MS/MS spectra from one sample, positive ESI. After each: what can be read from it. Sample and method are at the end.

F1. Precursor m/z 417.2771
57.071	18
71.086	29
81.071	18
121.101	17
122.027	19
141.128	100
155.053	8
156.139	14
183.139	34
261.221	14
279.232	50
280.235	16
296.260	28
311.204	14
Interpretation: Tentative formulas, best first: C21H41N2O4S+ (95% of fragment height). Low-mass fragments fit 121.101 C9H13+, 81.071 C6H9+, 71.086 C5H11+, 57.071 C4H9+. Eluted at 513 s.

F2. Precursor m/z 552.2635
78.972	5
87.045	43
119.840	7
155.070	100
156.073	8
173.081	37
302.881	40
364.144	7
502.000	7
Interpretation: Tentatively CC(O)CC(=O)OC(C)CC(=O)OC(C)CC(=O)OC(C)CC(=O)OC(C)CC(=O)OC(C)CC(=O)O (C24H38O13, [M+NH4]+). Eluted at 513 s.
Peak formulas, by exact mass: 364.144: C11H26NO12+; 173.081: C8H13O4+; 155.070: C8H11O3+; 87.045: C4H7O2+
Chance of each structure for C24H38O13 [M+NH4]+: 64% CC(O)CC(=O)OC(C)CC(=O)OC(C)CC(=O)OC(C)CC(=O)OC(C)CC(=O)OC(C)CC(=O)O; 36% other

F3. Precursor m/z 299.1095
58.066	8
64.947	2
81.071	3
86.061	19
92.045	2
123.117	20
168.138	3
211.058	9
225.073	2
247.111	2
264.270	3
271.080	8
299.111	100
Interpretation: Tentatively Triethyl citrate, CCOC(=O)CC(O)(CC(=O)OCC)C(=O)OCC (C12H20O7, [M+Na]+). This scan alone may not settle the call. Eluted at 515 s.
Peak formulas, by exact mass: 299.111: precursor; 271.080: C10H16NaO7+ (C2H4 lost); 211.058: C8H12NaO5+ (C4H8O2 lost); 123.117: C9H15+; 81.071: C6H9+
Chance of each structure for C12H20O7 [M+Na]+: 68% Triethyl citrate, CCOC(=O)CC(O)(CC(=O)OCC)C(=O)OCC; 4% CCOC(=O)C(O)C1CCC(C(O)C(=O)OCC)O1; 3% triethyl 1-hydroxypropane-1,2,3-tricarboxylate, CCOC(=O)CC(C(=O)OCC)C(O)C(=O)OCC; 25% other

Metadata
Organism or sample type: Homo sapiens
Mass spectrometer: Q Exactive
This injection: material: cultured cells
Data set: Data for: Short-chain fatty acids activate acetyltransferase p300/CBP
